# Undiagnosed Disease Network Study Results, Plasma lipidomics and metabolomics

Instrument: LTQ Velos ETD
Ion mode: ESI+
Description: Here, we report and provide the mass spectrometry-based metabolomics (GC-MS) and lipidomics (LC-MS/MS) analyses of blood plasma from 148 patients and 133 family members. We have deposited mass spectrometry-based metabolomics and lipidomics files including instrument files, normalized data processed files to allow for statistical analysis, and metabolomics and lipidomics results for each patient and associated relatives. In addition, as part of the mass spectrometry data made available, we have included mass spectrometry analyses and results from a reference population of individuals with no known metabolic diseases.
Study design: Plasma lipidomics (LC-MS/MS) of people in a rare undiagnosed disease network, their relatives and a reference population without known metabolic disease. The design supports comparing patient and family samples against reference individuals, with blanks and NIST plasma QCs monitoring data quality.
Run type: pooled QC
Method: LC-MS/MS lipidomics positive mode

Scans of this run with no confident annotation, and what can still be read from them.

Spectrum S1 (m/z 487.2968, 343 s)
319.109 / 18 "C17H20O4P+"
375.172 / 100 "C21H28O4P+"
431.235 / 16 "C25H36O4P+ (loss of C4H8)"
Assignment: [M+H]+ of C29H43O4P; best candidate, uncertain: CC(C)(C)c1cc2c(c(C(C)(C)C)c1)OP(=O)(O)Oc1c(cc(C(C)(C)C)cc1C(C)(C)C)C2. Class: Organic phosphoric acids and derivatives. (p = 0.54).
Chance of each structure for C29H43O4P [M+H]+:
  CC(C)(C)c1cc2c(c(C(C)(C)C)c1)OP(=O)(O)Oc1c(cc(C(C)(C)C)cc1C(C)(C)C)C2 0.54
  CC(C)(C)c1ccc2c(C(C)(C)C)c1Cc1c(C(C)(C)C)ccc(c1C(C)(C)C)OP(=O)(O)O2 0.04
  COP1(=O)Oc2c(cc(C(C)(C)C)cc2C(C)(C)C)-c2cc(C(C)(C)C)cc(C(C)(C)C)c2O1 0.04
  CC(C)(C)c1cc2c(c(C(C)(C)C)c1)Cc1c(cc(C(C)(C)C)cc1C(C)(C)C)OP(=O)(O)O2 0.04
  other 0.34

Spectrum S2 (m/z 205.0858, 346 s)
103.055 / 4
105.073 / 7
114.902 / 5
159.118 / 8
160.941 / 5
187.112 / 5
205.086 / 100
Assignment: Ion formula probably C12H13O3+. A better scan would help confirm this.

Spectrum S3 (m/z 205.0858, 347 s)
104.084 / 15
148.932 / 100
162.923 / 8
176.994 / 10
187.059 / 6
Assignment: Ion formula probably C12H13O3+. A better scan would help confirm this. Much of the strong signal is not assigned to this ion.

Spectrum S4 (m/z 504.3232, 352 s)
319.109 / 8 "C17H20O4P+"
375.172 / 100 "C21H28O4P+"
431.234 / 70 "C25H36O4P+ (loss of C4H11N)"
487.298 / 22 "C29H44O4P+ (loss of NH3)"
Assignment: Ion formula probably C29H47NO4P+. (p = 0.59).
Chance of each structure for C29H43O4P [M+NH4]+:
  CC(C)(C)c1cc2c(c(C(C)(C)C)c1)OP(=O)(O)Oc1c(cc(C(C)(C)C)cc1C(C)(C)C)C2 0.47
  other 0.53

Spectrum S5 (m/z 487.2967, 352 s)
319.109 / 17 "C17H20O4P+"
375.172 / 100 "C21H28O4P+"
431.235 / 16 "C25H36O4P+ (loss of C4H8)"
Assignment: [M+H]+ of C29H43O4P; best candidate, uncertain: CC(C)(C)c1cc2c(c(C(C)(C)C)c1)OP(=O)(O)Oc1c(cc(C(C)(C)C)cc1C(C)(C)C)C2. Class: Organic phosphoric acids and derivatives. (p = 0.53).
Chance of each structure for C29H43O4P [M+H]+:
  CC(C)(C)c1cc2c(c(C(C)(C)C)c1)OP(=O)(O)Oc1c(cc(C(C)(C)C)cc1C(C)(C)C)C2 0.53
  CC(C)(C)c1ccc2c(C(C)(C)C)c1Cc1c(C(C)(C)C)ccc(c1C(C)(C)C)OP(=O)(O)O2 0.04
  COP1(=O)Oc2c(cc(C(C)(C)C)cc2C(C)(C)C)-c2cc(C(C)(C)C)cc(C(C)(C)C)c2O1 0.04
  CC(C)(C)c1cc2c(c(C(C)(C)C)c1)Cc1c(cc(C(C)(C)C)cc1C(C)(C)C)OP(=O)(O)O2 0.04
  other 0.35

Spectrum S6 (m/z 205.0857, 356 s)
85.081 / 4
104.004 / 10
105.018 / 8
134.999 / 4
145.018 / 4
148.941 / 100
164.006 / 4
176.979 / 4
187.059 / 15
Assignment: Ion formula probably C12H13O3+. A better scan would help confirm this. Much of the strong signal is not assigned to this ion.

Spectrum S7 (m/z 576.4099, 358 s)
121.065 / 24 "C8H9O+"
131.071 / 5 "C6H11O3+"
133.086 / 100 "C6H13O3+"
147.081 / 12 "C10H11O+"
149.096 / 5 "C10H13O+"
165.091 / 38 "C10H13O2+"
167.107 / 4
177.112 / 29 "C8H17O4+"
191.107 / 7 "C12H15O2+"
209.118 / 18 "C12H17O3+"
211.133 / 4 "C12H19O3+"
221.139 / 5 "C10H21O5+"
233.190 / 49 "C16H25O+"
259.206 / 6 "C18H27O+"
277.216 / 93 "C18H29O2+"
321.243 / 11
359.206 / 4
375.169 / 3
447.259 / 14 "C22H39O9+"
549.222 / 5
559.385 / 9 "C30H55O9+ (loss of NH3)"
Assignment: [M+NH4]+ of C30H54O9; best candidate, uncertain: Anapoe-X-114, CC(C)(C)CC(C)(C)c1ccc(OCCOCCOCCOCCOCCOCCOCCOCCO)cc1. (p = 0.61).
Chance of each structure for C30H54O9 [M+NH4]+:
  Anapoe-X-114, CC(C)(C)CC(C)(C)c1ccc(OCCOCCOCCOCCOCCOCCOCCOCCO)cc1 0.61
  other 0.39

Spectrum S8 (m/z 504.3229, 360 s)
319.109 / 6 "C17H20O4P+"
375.172 / 100 "C21H28O4P+"
431.234 / 71 "C25H36O4P+ (loss of C4H11N)"
487.297 / 22 "C29H44O4P+ (loss of NH3)"
Assignment: Ion formula probably C29H47NO4P+. (p = 0.59).
Chance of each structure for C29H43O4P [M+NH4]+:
  CC(C)(C)c1cc2c(c(C(C)(C)C)c1)OP(=O)(O)Oc1c(cc(C(C)(C)C)cc1C(C)(C)C)C2 0.47
  other 0.53
